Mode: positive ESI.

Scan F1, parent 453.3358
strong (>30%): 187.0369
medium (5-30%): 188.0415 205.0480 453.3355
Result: Tentative composition C28H46NaO3+. Observed at 641 s.
Chance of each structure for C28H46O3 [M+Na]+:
- Cc1c(O)cc2c(c1C=O)OC(C)(CCCC(C)CCCC(C)CCCC(C)C)CC2 (0.11)
- Cc1cc(O)c(C=O)c2c1OC(C)(CCCC(C)CCCC(C)CCCC(C)C)CC2 (0.10)
- CC(=O)c1c(O)ccc2c1OC(C)(CCCC(C)CCCC(C)CCCC(C)C)CC2 (0.06)
- CC(=O)c1cc2c(cc1O)OC(C)(CCCC(C)CCCC(C)CCCC(C)C)CC2 (0.04)
- not listed (0.69)
Peak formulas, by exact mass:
- 187.0369 = C9H8NaO3+
- 453.3355 = precursor

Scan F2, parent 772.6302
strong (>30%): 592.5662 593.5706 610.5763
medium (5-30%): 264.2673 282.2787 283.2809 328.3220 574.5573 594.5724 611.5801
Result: C44H86NO9+; most likely C44H85NO9 as [M+H]+. No structure assigned. Class: Sphingolipids. Observed at 675 s.
Peak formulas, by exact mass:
- 328.3220 = C20H42NO2+
- 574.5573 = C38H72NO2+
- 592.5662 = C38H74NO3+

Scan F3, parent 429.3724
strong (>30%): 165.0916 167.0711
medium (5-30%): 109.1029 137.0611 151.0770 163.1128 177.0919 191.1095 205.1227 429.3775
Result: Composition C29H49O2+; not identified further. Class: Prenol lipids. A better scan would help confirm this. Observed at 645 s.
Chance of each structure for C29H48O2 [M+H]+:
- C=C(C)CCCC(C)CCCC(C)CCCC1(C)CCc2c(C)c(O)c(C)c(C)c2O1 (0.30)
- C=C(C)C(CCC(C)CCCC(C)C)CCC1(C)CCc2c(C)c(O)c(C)c(C)c2O1 (0.03)
- not listed (0.67)
Peak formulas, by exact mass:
- 137.0611 = C8H9O2+
- 163.1128 = C11H15O+
- 165.0916 = C10H13O2+
- 177.0919 = C11H13O2+
- 205.1227 = C13H17O2+
- 429.3775 = precursor

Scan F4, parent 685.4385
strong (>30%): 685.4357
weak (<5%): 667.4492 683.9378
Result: Tentative composition C42H63NaO4P+. This ion alone may not settle the call. Observed at 704 s.

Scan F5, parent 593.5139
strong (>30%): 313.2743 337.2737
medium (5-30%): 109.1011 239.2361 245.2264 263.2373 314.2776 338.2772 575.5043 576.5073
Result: Tentative composition C37H69O5+. Observed at 637 s.
Peak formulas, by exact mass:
- 109.1011 = C8H13+
- 245.2264 = C18H29+
- 263.2373 = C18H31O+
- 313.2743 = C19H37O3+
- 337.2737 = C21H37O3+
- 575.5043 = C37H67O4+ (loss of H2O)

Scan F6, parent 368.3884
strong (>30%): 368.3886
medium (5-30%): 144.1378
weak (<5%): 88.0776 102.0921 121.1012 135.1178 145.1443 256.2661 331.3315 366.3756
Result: Composition C24H50NO+; not identified further. A better scan would help confirm this. Observed at 620 s.
Chance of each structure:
- cethexonium, CCCCCCCCCCCCCCCC[N+](C)(C)C1CCCCC1O as [M]+ (0.28)
- N-octylhexadecanamide, CCCCCCCCCCCCCCCC(=O)NCCCCCCCC as [M+H]+ (0.09)
- N-(2-ethylhexyl)hexadecanamide, CCCCCCCCCCCCCCCC(=O)NCC(CC)CCCC as [M+H]+ (0.08)
- 14-methyl-N-octylpentadecanamide, CCCCCCCCNC(=O)CCCCCCCCCCCCC(C)C as [M+H]+ (0.06)
- not listed (0.49)
Peak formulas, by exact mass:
- 102.0921 = C5H12NO+
- 121.1012 = C9H13+
- 135.1178 = C10H15+
- 144.1378 = C8H18NO+
- 368.3886 = precursor

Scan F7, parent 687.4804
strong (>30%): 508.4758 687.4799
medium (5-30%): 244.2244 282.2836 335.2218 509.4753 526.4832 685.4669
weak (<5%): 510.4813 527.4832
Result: Tentative composition C39H68NaO8+. This ion alone may not settle the call. Observed at 575 s.

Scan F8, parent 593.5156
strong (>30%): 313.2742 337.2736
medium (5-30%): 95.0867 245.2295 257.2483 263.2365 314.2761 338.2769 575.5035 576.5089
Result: Tentative composition C37H69O5+. Observed at 670 s.

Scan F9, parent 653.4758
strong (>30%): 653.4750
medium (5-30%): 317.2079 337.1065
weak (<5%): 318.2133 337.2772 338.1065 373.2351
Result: Tentative composition C39H66NaO6+. A better scan would help confirm this. Observed at 633 s.

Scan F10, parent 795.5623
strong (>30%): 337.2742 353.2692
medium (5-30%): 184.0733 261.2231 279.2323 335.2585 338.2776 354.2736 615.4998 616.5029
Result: Neutral losses: C6H12O6 to 615.4998. Observed at 604 s.

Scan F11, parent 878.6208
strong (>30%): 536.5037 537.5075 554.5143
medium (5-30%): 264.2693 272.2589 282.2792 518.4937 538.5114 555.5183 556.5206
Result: A weak lead: Hex2Cer 34:1;O3, C46H87NO14, [M+H]+. Observed at 585 s.
Peak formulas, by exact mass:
- 264.2693 = C18H34N+
- 272.2589 = C16H34NO2+
- 282.2792 = C18H36NO+
- 518.4937 = C34H64NO2+
- 536.5037 = C34H66NO3+
- 554.5143 = C34H68NO4+

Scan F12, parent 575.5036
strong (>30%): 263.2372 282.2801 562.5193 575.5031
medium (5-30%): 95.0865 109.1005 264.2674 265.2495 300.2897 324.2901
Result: Tentative composition C37H67O4+. A better scan would help confirm this. Much of the strong signal is not assigned to this ion. Observed at 638 s.

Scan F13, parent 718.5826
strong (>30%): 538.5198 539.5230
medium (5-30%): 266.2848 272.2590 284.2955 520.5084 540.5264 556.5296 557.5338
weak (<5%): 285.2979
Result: Probably HexCer 34:0;O3, C40H79NO9, as [M+H]+. Observed at 630 s.
Peak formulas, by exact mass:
- 266.2848 = C18H36N+
- 272.2590 = C16H34NO2+
- 284.2955 = C18H38NO+
- 538.5198 = C34H68NO3+

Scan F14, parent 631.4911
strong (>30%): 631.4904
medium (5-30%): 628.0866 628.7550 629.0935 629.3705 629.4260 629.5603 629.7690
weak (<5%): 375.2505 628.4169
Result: Tentative composition C37H68NaO6+. Observed at 667 s.

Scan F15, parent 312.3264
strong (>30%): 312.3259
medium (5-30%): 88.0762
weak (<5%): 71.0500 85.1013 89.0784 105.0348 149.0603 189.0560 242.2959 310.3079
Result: Composition C20H42NO+; not identified further. A better scan would help confirm this. Observed at 565 s.
Peak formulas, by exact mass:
- 71.0500 = C4H7O+
- 85.1013 = C6H13+
- 88.0762 = C4H10NO+
- 312.3259 = precursor

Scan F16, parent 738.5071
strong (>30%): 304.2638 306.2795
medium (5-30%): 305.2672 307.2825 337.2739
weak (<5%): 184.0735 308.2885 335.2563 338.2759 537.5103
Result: C41H73NO8P+; most likely C41H72NO8P as [M+H]+. No structure assigned. Class: Glycerophospholipids. Observed at 554 s.
Chance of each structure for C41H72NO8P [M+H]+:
- CCC=CCC=CCC=CCCCCCCCC(=O)OCC(O)COP(=O)(O)OCCNC(=O)CCCCCCCC=CCC=CCCCCC (0.50)
- not listed (0.50)
Peak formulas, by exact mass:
- 304.2638 = C20H34NO+
- 306.2795 = C20H36NO+
- 337.2739 = C21H37O3+

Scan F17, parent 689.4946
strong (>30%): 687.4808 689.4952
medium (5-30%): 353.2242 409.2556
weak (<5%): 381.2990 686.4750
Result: Tentative composition C39H70NaO8+. A better scan would help confirm this. Observed at 549 s.

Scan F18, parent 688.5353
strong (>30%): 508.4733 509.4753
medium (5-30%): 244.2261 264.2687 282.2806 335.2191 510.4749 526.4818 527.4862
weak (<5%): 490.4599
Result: A weak lead: HexCer 32:1;O3, C38H73NO9, [M+H]+. Observed at 573 s.
Peak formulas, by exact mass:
- 264.2687 = C18H34N+
- 282.2806 = C18H36NO+
- 508.4733 = C32H62NO3+

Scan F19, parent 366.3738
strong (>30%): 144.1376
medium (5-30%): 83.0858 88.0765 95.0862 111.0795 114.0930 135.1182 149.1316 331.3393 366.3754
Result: Composition C24H48NO+; not identified further. A better scan would help confirm this. Observed at 621 s.

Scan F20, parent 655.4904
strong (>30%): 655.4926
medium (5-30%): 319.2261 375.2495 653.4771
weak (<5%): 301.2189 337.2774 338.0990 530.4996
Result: Tentative composition C39H68NaO6+. A better scan would help confirm this. Observed at 627 s.

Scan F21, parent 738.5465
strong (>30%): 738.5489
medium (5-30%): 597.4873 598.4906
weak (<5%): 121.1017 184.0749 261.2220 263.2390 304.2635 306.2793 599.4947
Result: Tentative composition C42H77NO7P+. A better scan would help confirm this. Observed at 607 s.
Peak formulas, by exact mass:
- 261.2220 = C18H29O+
- 304.2635 = C20H34NO+
- 306.2793 = C20H36NO+
- 597.4873 = C32H70O7P+
- 738.5489 = precursor

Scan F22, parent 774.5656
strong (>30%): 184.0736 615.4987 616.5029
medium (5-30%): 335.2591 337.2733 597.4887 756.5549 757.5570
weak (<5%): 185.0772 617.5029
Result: A weak lead: PC 34:2;O, C42H80NO9P, [M+H]+. Observed at 581 s.
Peak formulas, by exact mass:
- 184.0736 = C5H15NO4P+
- 335.2591 = C21H35O3+
- 615.4987 = C39H67O5+
- 756.5549 = C42H79NO8P+ (loss of H2O)

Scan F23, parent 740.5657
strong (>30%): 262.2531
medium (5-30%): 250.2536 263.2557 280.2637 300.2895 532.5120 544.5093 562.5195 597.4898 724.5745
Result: Tentative composition C40H79NNaO9+. This ion alone may not settle the call. Observed at 633 s.
Peak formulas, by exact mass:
- 250.2536 = C17H32N+
- 262.2531 = C18H32N+
- 280.2637 = C18H34NO+
- 532.5120 = C35H66NO2+
- 544.5093 = C34H67NNaO2+
- 597.4898 = C39H65O4+

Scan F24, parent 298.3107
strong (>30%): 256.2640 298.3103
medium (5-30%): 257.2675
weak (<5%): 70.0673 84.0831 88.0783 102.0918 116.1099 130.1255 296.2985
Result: C19H40NO+; most likely C19H39NO as [M+H]+. No structure assigned. Class: Fatty Acyls. A better scan would help confirm this. Observed at 556 s.
Peak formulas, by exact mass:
- 102.0918 = C5H12NO+
- 256.2640 = C16H34NO+ (loss of C3H6)
- 298.3103 = precursor

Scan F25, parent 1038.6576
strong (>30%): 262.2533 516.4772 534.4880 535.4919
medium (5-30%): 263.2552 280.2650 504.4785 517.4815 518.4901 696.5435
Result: C52H96NO19+; most likely C52H95NO19 as [M+H]+. No structure assigned. Much of the strong signal is not assigned to this ion. Observed at 560 s.

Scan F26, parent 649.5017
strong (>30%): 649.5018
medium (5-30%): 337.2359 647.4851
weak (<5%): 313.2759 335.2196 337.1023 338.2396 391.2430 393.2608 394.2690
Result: Tentative composition C37H70NaO7+. Observed at 619 s.

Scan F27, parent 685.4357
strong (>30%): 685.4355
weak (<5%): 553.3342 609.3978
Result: Tentative composition C42H63NaO4P+. This ion alone may not settle the call. Observed at 707 s.

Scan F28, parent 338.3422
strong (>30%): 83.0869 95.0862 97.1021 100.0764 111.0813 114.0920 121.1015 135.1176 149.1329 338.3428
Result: A weak lead: FA 22:1 amide, C22H43NO, [M+H]+. Observed at 585 s.
Peak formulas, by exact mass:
- 95.0862 = C7H11+
- 97.1021 = C7H13+
- 100.0764 = C5H10NO+
- 111.0813 = C7H11O+
- 114.0920 = C6H12NO+
- 121.1015 = C9H13+
- 135.1176 = C10H15+
- 149.1329 = C11H17+
- 338.3428 = precursor

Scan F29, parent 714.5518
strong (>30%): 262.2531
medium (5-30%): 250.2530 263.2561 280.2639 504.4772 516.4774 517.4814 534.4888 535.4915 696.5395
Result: A weak lead: HexCer 34:2;O3, C40H75NO9, [M+H]+. Observed at 596 s.
Peak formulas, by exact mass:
- 250.2530 = C17H32N+
- 262.2531 = C18H32N+
- 280.2639 = C18H34NO+
- 516.4774 = C34H62NO2+
- 534.4888 = C34H64NO3+

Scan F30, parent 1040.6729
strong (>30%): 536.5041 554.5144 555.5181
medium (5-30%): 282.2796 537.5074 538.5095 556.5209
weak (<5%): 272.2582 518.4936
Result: Tentative composition C52H98NO19+. Much of the strong signal is not assigned to this ion. Observed at 570 s.

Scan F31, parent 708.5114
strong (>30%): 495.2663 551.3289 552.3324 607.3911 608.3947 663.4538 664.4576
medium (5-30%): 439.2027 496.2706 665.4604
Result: Neutral losses: C2H7N to 663.4538. Tentative formulas, best first: C46H66N3O3+ (score 0.13, explains 56%). Observed at 708 s.

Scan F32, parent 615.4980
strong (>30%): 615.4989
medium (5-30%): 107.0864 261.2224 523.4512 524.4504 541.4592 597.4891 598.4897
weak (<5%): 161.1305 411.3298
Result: Tentative composition C39H67O5+. Observed at 582 s.

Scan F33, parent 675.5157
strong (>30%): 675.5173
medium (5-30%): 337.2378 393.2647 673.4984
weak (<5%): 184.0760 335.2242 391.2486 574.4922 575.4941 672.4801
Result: Tentative composition C39H72NaO7+. A better scan would help confirm this. Observed at 624 s.

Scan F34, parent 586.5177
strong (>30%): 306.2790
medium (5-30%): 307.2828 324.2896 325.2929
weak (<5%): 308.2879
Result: Composition C38H68NO3+; not identified further. Observed at 683 s.

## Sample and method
Source given for the study: food metagenome
Instrument: maXis
Study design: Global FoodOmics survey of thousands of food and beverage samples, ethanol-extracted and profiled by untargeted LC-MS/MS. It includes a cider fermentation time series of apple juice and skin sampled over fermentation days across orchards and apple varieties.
This injection: material: food; extract: ethanol-water; method: C18 reverse phase, positive ESI, maXis Impact HD
Data set: GFOP - Food - Plate1-26;28
